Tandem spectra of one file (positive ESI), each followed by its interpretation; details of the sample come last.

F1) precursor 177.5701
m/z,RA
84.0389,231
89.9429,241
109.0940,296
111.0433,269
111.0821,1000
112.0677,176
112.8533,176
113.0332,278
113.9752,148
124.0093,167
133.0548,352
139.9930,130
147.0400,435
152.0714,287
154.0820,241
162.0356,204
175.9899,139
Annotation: Not annotated. Retention time: 2.9 min.

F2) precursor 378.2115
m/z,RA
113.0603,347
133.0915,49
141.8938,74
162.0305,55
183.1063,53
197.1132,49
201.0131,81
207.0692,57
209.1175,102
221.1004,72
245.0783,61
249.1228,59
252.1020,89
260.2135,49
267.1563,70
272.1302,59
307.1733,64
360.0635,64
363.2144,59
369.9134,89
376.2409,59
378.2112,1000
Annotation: Not annotated. Retention time: 2.9 min.

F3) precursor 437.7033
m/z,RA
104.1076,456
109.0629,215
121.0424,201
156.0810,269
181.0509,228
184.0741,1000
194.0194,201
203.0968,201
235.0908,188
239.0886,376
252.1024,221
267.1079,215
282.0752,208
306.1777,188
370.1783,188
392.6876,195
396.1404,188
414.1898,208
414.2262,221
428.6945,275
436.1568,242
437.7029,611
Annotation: Small ions: 104.1076 C5H14NO+. Commonly read as 104.1076 (choline), though other structures fit. Retention time: 3.2 min.

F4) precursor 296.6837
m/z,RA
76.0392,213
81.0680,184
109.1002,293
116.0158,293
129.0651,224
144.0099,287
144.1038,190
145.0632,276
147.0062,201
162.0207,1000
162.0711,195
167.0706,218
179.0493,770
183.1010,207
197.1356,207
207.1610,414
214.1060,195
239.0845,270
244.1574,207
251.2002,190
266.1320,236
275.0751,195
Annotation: Small ions: 76.0392 C2H6NO2+. Retention time: 3.4 min.

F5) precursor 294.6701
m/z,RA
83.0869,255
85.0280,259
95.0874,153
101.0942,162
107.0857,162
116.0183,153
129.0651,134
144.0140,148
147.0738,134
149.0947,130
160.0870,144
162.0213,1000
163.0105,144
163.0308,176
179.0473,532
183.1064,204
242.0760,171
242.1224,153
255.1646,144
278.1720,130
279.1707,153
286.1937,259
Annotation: Small ions: 83.0869 C6H11+. Retention time: 3.4 min.

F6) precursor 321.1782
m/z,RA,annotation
83.0878,58,
95.0853,49,C7H11+
123.0515,68,C4H8N2NaO+
130.0533,68,
144.0105,54,
144.1013,56,C7H14NO2+
151.0489,68,
152.0321,66,C5H7NNaO3+
161.1114,56,
162.0223,51,
169.0588,152,C5H10N2NaO3+
170.0604,56,
179.0494,210,
198.8419,51,
221.0765,58,C10H14NaO4+
223.2165,51,
269.2205,51,
271.0764,56,
276.1572,54,C14H23NNaO3+ (CH3NO lost)
278.1883,72,
283.1628,76,
321.1783,1000,C15H26N2NaO4+ (precursor)
Annotation: C15H26N2NaO4+; most likely C15H26N2O4 as [M+Na]+. No structure assigned. Class: Carboxylic acids and derivatives. Another ion of the same compound would help confirm this. Confidence 0.78. Retention time: 3.9 min.

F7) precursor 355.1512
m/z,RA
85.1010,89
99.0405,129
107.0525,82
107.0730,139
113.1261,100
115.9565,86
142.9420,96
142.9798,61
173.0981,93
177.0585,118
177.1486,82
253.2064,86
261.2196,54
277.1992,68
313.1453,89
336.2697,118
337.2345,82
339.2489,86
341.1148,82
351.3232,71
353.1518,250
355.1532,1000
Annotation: Small ions: 85.1010 C6H13+. Retention time: 5.5 min.

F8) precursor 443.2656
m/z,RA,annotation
89.0585,73,C4H9O2+
107.0678,29,
113.1340,33,
123.1170,20,
133.0132,20,
133.0863,92,C6H13O3+
177.0925,23,
177.1139,43,C8H17O4+
195.1228,203,C8H19O5+
196.0630,20,
210.1466,22,
257.2523,22,
363.3097,1000,C20H43O5+ (SO3 lost)
364.3143,262,
365.3145,82,
441.2188,31,
441.3461,20,
443.2621,20,
Annotation: Likely CCCCCCCCCCCCOCCOCCOCCOCCOS(=O)(=O)O or a close isomer (C20H42O8S, [M+H]+). Class: Organic sulfuric acids and derivatives. Confidence 0.73. Retention time: 5.9 min.
Chance of each structure for C20H42O8S [M+H]+: CCCCCCCCCCCCOCCOCCOCCOCCOS(=O)(=O)O, p=0.73 | something else, p=0.27

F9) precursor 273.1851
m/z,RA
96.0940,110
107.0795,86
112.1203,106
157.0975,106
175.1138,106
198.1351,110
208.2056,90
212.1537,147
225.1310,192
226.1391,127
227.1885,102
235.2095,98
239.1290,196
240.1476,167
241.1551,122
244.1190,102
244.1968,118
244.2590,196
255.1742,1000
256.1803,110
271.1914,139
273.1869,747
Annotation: Tentatively Galaxolidone, CC1COC(=O)c2cc3c(cc21)C(C)(C)C(C)C3(C)C (C18H24O2, [M+H]+). Retention time: 6.3 min.

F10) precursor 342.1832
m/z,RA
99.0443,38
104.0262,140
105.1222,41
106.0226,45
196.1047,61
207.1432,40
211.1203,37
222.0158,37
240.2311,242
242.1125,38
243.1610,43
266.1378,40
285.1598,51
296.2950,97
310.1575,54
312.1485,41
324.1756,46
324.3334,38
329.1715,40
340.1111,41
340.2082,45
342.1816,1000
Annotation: Mass differences fit H2O to 324.1756, CH4O to 310.1575. Retention time: 6.5 min.

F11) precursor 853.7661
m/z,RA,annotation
284.3255,23,
324.3248,1000,C21H42NO+
325.2871,21,
325.3257,111,
326.3329,22,
426.3662,28,
427.3865,221,C25H51N2O3+
428.3922,95,
446.1013,22,
449.3691,28,
613.2697,23,
786.6121,21,
853.7708,164,C50H101N4O6+ (precursor)
Annotation: Best ion formula, uncertain: C50H101N4O6+. Confidence 0.81. Retention time: 6.5 min.
Chance of each structure for C25H50N2O3 [2M+H]+: carboxymethyl-dimethyl-[3-(octadecanoylamino)propyl]azanium, CCCCCCCCCCCCCCCCCC(=O)NCCC[N+](C)(C)CC(=O)[O-], p=0.30 | something else, p=0.70

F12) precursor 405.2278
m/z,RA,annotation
132.1009,28,
133.0846,25,
135.1163,24,
185.1303,30,
213.2153,22,
230.0128,26,
257.2665,24,
262.9965,24,
307.3022,31,
325.0591,24,
325.1489,24,
325.2319,120,C17H34NaO4+ (CH4O2S lost)
325.2710,1000,C18H38NaO3+ (SO3 lost)
325.3321,25,
326.2732,287,
331.2605,28,
357.2350,24,
367.1761,28,
374.7013,23,
393.2556,23,
403.2865,36,
405.2299,62,C18H38NaO6S+ (precursor)
Annotation: Best ion formula, uncertain: C18H38NaO6S+. Class: Organic sulfuric acids and derivatives. Confidence 0.58. Retention time: 6.7 min.
Chance of each structure for C18H38O6S [M+Na]+: 2-(2-tetradecoxyethoxy)ethyl hydrogen sulfate, CCCCCCCCCCCCCCOCCOCCOS(=O)(=O)O, p=0.19 | something else, p=0.81

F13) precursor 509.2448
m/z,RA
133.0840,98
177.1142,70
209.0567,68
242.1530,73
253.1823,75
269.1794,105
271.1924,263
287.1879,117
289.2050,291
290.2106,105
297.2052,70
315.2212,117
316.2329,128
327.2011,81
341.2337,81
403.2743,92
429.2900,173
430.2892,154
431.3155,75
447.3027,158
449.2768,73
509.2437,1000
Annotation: Mass differences fit SO3 to 429.2900. Retention time: 6.9 min.

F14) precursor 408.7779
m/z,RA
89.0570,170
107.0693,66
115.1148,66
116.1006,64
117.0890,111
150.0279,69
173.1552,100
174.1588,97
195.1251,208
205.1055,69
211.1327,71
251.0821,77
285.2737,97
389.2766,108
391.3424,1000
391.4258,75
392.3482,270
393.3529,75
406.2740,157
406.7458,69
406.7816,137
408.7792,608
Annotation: Small ions: 174.1588 C8H20N3O+, 107.0693 C4H11O3+. Retention time: 7.4 min.

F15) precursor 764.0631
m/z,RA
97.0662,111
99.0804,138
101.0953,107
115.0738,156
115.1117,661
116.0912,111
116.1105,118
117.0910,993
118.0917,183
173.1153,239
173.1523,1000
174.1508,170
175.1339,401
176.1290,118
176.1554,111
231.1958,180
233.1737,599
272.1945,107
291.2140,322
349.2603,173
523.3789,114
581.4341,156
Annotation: Small ions: 174.1508 C9H20NO2+. Retention time: 9.7 min.

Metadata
Sample origin: Homo sapiens
Mass spectrometer: maXis
Time: Week 7
Clinical group: healthy
Material: skin swab, armpit
Method: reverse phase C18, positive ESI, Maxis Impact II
Title: Lululemon clothes study
